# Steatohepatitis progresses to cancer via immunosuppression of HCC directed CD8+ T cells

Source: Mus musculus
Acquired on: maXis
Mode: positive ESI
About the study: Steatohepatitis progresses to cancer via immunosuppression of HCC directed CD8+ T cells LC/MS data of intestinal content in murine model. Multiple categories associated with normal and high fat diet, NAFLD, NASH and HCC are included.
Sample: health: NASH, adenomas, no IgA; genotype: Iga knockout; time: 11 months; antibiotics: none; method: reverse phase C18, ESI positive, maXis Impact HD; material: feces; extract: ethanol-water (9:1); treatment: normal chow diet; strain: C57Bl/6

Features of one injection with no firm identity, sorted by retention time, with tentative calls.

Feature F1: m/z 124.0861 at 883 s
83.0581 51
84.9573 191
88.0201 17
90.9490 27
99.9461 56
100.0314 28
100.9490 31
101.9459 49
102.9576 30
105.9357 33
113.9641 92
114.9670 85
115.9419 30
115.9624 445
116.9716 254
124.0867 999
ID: Reads as inorganic or metal-containing ion.

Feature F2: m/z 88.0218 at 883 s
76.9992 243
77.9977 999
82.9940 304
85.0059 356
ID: Composition C3H6NS+; not identified further. This scan alone may not settle the call.

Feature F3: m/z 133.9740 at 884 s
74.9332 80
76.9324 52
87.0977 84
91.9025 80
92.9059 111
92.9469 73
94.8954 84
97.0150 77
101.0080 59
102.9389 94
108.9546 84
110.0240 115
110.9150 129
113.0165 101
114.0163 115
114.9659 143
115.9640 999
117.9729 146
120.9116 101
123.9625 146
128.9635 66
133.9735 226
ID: Reads as inorganic or metal-containing ion.

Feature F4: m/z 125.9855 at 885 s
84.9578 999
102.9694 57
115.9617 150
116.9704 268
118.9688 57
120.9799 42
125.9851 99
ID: Reads as inorganic or metal-containing ion.

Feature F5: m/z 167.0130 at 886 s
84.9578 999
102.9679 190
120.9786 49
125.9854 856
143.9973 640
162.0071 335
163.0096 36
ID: Reads as inorganic or metal-containing ion.

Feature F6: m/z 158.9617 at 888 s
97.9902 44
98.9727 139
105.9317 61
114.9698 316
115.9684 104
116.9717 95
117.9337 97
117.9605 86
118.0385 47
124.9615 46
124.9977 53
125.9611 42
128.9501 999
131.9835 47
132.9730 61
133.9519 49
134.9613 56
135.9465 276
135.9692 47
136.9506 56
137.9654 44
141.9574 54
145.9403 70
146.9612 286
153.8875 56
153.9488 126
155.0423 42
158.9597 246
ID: Reads as inorganic or metal-containing ion.

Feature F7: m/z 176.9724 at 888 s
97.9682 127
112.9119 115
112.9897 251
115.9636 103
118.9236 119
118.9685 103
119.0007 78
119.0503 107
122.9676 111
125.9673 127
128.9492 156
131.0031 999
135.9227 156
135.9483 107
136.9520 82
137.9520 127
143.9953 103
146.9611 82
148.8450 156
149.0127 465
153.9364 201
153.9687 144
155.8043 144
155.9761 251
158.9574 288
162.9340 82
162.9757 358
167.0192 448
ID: Reads as inorganic or metal-containing ion.

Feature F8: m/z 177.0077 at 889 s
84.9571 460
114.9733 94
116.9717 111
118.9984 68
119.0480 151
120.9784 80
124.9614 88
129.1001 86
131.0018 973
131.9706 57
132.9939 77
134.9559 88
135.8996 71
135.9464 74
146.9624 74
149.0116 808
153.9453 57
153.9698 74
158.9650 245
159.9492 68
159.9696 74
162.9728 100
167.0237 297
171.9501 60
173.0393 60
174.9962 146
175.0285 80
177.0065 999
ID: Reads as metal adduct ion. This scan alone may not settle the call.

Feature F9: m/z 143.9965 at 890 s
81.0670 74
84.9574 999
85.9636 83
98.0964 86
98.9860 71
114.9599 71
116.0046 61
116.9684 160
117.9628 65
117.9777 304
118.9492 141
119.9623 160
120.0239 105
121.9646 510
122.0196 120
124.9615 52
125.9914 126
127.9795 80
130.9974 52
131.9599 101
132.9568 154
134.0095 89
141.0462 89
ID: Reads as inorganic or metal-containing ion.

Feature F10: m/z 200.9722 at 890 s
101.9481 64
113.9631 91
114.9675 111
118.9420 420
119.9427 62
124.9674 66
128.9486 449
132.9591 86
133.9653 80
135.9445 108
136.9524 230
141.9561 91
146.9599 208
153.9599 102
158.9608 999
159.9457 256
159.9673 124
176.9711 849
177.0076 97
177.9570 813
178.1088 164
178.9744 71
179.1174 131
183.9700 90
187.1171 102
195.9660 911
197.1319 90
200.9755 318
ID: Reads as inorganic or metal-containing ion.

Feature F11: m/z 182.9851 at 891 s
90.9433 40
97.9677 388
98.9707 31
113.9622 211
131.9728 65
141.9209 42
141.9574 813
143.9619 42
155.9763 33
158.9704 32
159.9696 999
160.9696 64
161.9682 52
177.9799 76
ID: Reads as inorganic or metal-containing ion.

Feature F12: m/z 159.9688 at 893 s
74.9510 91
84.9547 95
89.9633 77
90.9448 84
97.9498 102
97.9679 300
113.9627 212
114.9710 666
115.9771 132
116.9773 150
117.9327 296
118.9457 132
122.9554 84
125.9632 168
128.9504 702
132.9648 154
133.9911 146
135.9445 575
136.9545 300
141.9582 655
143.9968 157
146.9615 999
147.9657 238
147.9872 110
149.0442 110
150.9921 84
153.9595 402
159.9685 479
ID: Reads as inorganic or metal-containing ion.

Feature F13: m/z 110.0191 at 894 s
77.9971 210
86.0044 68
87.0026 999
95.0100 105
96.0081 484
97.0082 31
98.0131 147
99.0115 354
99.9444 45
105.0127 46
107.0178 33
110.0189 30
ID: Reads as magnesium adduct ion (MgC2H7O2Na+).

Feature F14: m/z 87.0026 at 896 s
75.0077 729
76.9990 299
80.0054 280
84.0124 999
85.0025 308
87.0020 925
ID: Reads as inorganic or metal-containing ion. This scan alone may not settle the call.

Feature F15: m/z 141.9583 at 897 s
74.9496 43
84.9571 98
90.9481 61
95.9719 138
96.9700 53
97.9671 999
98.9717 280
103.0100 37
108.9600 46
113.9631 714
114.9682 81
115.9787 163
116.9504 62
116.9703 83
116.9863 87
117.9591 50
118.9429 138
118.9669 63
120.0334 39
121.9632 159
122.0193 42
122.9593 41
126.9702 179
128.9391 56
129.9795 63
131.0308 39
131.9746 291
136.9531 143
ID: Reads as inorganic or metal-containing ion.
